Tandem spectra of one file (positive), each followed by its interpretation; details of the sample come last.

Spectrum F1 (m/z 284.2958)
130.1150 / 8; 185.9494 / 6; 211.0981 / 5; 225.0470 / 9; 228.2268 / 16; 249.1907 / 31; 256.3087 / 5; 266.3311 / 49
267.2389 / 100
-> Tentative composition C18H38NO+. Some main peaks are unassigned, so the spectrum may be mixed. tR 0.0 min.

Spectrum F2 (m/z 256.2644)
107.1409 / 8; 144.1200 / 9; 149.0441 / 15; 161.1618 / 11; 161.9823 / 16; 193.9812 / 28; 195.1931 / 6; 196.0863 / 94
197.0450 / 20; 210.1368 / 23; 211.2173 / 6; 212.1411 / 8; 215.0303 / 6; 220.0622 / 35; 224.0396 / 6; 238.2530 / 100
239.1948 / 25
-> Tentative composition C16H34NO+. Some main peaks are unassigned, so the spectrum may be mixed. tR 0.1 min.

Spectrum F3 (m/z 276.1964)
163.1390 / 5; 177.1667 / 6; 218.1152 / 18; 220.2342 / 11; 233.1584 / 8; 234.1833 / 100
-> Tentative composition C17H26NO2+. tR 0.1 min.

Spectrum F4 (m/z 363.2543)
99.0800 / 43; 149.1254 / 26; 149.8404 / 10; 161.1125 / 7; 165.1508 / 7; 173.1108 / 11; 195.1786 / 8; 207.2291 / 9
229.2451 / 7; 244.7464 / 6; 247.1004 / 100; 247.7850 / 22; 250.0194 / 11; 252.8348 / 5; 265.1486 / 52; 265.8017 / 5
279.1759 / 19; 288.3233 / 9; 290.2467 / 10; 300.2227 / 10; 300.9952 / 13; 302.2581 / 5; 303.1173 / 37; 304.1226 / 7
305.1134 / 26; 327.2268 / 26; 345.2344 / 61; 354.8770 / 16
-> Tentative composition C22H35O4+. Some main peaks are unassigned, so the spectrum may be mixed. tR 0.3 min.

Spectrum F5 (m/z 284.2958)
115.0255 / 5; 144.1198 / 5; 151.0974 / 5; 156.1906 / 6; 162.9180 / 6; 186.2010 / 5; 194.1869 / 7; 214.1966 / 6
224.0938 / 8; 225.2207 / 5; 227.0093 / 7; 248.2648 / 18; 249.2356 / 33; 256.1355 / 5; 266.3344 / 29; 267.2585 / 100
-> Tentative composition C18H38NO+. Some main peaks are unassigned, so the spectrum may be mixed. tR 0.4 min.

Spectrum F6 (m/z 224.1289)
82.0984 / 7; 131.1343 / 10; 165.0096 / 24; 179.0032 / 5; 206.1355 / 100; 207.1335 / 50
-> Tentative composition C12H18NO3+. This scan alone may not settle the call. Some main peaks are unassigned, so the spectrum may be mixed. tR 0.4 min.

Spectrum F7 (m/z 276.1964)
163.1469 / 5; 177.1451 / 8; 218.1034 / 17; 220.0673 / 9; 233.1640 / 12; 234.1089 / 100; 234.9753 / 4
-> Tentative composition C17H26NO2+. Some main peaks are unassigned, so the spectrum may be mixed. tR 0.5 min.

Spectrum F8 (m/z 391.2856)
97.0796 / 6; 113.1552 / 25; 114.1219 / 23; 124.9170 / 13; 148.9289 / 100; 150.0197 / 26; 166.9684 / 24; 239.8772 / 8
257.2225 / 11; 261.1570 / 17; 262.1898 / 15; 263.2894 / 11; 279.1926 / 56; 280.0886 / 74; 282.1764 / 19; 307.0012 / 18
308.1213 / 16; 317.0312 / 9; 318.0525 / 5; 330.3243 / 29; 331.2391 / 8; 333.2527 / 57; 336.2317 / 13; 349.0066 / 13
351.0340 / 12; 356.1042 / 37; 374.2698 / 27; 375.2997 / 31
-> Tentative composition C24H39O4+. This scan alone may not settle the call. Some main peaks are unassigned, so the spectrum may be mixed. tR 0.7 min.

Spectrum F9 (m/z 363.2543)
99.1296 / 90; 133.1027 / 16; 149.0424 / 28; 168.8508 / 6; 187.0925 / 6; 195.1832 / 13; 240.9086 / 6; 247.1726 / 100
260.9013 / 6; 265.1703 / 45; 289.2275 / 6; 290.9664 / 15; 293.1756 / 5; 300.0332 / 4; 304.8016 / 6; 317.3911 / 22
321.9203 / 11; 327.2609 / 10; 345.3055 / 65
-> Tentative composition C22H35O4+. This scan alone may not settle the call. Some main peaks are unassigned, so the spectrum may be mixed. tR 0.7 min.

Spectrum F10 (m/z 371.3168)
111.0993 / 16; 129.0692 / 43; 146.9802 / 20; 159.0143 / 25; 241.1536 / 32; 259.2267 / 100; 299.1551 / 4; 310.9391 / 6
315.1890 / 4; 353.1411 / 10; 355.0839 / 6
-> Tentative composition C22H43O4+. tR 0.7 min.

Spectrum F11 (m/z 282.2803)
95.0856 / 5 C7H11+; 97.0649 / 2 C6H9O+; 97.1014 / 8 C7H13+; 100.0758 / 4 C5H10NO+; 107.0857 / 2 C8H11+; 109.1013 / 4 C8H13+; 111.0808 / 4 C7H11O+; 111.1170 / 7 C8H15+
114.0916 / 8 C6H12NO+; 121.1016 / 4 C9H13+; 125.0965 / 2 C8H13O+; 125.1331 / 3 C9H17+; 128.1074 / 6 C7H14NO+; 135.1172 / 6 C10H15+; 139.1124 / 4 C9H15O+; 142.1231 / 4 C8H16NO+
149.1329 / 5 C11H17+; 156.1387 / 4 C9H18NO+; 163.1486 / 5; 170.1547 / 3 C10H20NO+; 184.1703 / 4 C11H22NO+; 191.1805 / 3; 198.1865 / 4 C12H24NO+; 212.2016 / 2 C13H26NO+
226.2171 / 3 C14H28NO+; 247.2428 / 23 C18H31+; 265.2534 / 22 C18H33O+; 282.2800 / 100 precursor
-> A weak lead: FA 18:1 amide, C18H35NO, [M+H]+. (p = 0.61). tR 0.7 min.

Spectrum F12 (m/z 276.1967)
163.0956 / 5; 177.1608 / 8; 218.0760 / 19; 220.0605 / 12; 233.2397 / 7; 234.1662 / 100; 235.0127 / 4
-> The ion is C17H26NO2+. This scan alone may not settle the call. Some main peaks are unassigned, so the spectrum may be mixed. tR 0.8 min.

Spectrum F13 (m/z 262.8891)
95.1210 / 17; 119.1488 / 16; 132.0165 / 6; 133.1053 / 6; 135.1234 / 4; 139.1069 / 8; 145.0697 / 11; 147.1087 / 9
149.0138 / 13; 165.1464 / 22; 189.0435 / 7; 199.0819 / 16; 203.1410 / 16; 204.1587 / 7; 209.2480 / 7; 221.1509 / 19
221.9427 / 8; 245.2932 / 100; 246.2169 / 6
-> Reads as inorganic or metal-containing ion. This scan alone may not settle the call. (p = 0.78). tR 0.8 min.

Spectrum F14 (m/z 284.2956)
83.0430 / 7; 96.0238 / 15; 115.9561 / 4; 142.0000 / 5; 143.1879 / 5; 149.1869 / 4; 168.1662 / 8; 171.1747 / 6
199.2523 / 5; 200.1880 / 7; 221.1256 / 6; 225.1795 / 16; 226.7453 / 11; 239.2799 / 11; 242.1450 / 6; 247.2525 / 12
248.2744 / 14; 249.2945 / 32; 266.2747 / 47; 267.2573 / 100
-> The ion is C18H38NO+. Some main peaks are unassigned, so the spectrum may be mixed. tR 0.9 min.

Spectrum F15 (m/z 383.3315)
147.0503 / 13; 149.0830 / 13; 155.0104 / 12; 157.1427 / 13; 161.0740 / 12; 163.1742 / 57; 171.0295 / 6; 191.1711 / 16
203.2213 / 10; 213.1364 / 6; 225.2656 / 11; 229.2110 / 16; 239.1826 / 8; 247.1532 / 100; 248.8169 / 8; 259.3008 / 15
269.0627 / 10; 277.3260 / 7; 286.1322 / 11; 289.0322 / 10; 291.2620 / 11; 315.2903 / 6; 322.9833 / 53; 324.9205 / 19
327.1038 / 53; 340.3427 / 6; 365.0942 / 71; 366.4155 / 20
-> Small ions: 171.0295 C7H7O5+, 149.0830 C7H9N4+. tR 1.1 min.

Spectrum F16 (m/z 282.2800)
95.0858 / 4 C7H11+; 97.0649 / 3 C6H9O+; 97.1014 / 8 C7H13+; 100.0760 / 5 C5H10NO+; 107.0856 / 2 C8H11+; 109.1015 / 4 C8H13+; 111.0808 / 3 C7H11O+; 111.1172 / 8 C8H15+
114.0917 / 7 C6H12NO+; 121.1016 / 4 C9H13+; 123.1170 / 3 C9H15+; 125.0962 / 3 C8H13O+; 125.1327 / 2 C9H17+; 128.1074 / 5 C7H14NO+; 135.1172 / 7 C10H15+; 139.1123 / 2 C9H15O+
142.1228 / 5 C8H16NO+; 149.1331 / 6 C11H17+; 153.1275 / 2 C10H17O+; 156.1391 / 4 C9H18NO+; 163.1488 / 4; 170.1545 / 3 C10H20NO+; 184.1698 / 3 C11H22NO+; 191.1804 / 2
226.2168 / 3 C14H28NO+; 247.2431 / 21 C18H31+; 265.2534 / 19 C18H33O+; 282.2802 / 100 precursor
-> A weak lead: FA 18:1 amide, C18H35NO, [M+H]+. (p = 0.61). tR 1.1 min.

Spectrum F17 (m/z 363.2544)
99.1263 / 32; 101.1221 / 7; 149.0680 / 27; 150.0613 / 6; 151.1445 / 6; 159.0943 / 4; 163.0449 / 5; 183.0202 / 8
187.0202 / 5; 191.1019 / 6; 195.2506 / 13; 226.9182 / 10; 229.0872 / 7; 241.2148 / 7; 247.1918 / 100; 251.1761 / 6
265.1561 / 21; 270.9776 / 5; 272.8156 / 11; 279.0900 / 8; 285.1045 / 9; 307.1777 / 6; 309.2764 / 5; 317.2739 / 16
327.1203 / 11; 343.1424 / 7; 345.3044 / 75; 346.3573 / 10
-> Tentative composition C22H35O4+. This scan alone may not settle the call. Some main peaks are unassigned, so the spectrum may be mixed. tR 1.2 min.

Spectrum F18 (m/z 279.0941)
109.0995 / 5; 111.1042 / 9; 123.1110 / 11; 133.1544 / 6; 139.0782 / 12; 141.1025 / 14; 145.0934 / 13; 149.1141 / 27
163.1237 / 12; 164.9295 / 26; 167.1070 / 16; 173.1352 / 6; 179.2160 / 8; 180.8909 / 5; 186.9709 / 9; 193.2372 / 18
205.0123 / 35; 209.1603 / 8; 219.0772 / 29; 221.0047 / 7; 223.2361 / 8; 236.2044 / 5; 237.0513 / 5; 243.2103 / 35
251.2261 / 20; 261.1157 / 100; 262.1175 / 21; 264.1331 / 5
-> Small ions: 141.1025 C7H13N2O+. tR 1.4 min.

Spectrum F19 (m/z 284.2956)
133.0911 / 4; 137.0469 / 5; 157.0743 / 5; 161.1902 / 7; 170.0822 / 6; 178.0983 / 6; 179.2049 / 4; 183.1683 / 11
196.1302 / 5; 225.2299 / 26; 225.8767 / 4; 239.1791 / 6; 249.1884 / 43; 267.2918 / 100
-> The ion is C18H38NO+. tR 1.5 min.

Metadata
Organism: Homo sapiens
MS platform: LTQ Orbitrap Velos
Treatment: SARS-CoV-2 infection (USA-WA1/2020)
Material: cells
Strain: HEK293T-ACE2
Study: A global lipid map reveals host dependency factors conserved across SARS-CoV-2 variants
